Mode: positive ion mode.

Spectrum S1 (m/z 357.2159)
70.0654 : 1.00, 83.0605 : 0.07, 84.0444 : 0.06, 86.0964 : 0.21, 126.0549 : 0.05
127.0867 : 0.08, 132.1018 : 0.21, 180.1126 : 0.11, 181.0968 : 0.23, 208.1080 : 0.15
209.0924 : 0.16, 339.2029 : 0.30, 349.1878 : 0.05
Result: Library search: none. No confident formula. Small ions: 132.1018 C6H14NO2+, 127.0867 C6H11N2O+, 86.0964 C5H12N+, 84.0444 C4H6NO+, 83.0605 C4H7N2+, 70.0654 C4H8N+. Commonly read as 86.0964 (leucine or isoleucine immonium), 70.0654 (proline immonium), though other structures fit. Observed at 52 s.

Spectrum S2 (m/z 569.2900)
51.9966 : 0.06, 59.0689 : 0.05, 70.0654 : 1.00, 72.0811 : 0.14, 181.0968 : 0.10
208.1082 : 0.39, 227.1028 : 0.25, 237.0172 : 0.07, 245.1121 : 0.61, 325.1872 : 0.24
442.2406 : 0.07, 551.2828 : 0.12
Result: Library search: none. No confident formula. Small ions: 72.0811 C4H10N+, 70.0654 C4H8N+. Commonly read as 70.0654 (proline immonium), though other structures fit. Observed at 55 s.

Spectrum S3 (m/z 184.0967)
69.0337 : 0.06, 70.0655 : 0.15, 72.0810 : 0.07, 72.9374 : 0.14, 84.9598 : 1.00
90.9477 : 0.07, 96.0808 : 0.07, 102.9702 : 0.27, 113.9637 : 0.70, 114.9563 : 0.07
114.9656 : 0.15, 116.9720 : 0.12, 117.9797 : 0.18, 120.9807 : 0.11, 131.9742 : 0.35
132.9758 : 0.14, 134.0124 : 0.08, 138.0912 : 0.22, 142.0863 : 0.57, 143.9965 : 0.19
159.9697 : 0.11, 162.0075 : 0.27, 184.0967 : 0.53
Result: Best ion formula, uncertain: C9H14NO3+. Some main peaks are unassigned, so the spectrum may be mixed. Observed at 58 s.

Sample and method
Organism: Homo sapiens
MS platform: Q Exactive
Preparation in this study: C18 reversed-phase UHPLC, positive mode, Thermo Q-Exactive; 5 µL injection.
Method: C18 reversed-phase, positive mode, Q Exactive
Time: 10:00
Dataset: SEED - - part 1 Jan 2018
MassIVE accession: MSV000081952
